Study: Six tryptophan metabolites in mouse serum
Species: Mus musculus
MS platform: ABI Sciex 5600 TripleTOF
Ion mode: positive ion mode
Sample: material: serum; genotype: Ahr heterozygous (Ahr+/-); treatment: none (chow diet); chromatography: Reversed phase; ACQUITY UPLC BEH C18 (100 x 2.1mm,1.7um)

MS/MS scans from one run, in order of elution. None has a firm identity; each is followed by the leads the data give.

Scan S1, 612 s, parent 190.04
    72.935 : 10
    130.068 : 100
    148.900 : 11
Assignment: Likely inorganic or metal-containing ion. A better scan would help confirm this.

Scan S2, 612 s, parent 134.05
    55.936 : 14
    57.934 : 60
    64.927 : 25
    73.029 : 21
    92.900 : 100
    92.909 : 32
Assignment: Likely inorganic or metal-containing ion. A better scan would help confirm this.

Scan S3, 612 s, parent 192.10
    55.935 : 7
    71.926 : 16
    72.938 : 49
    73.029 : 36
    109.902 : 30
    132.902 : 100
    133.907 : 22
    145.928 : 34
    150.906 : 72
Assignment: Likely inorganic or metal-containing ion.
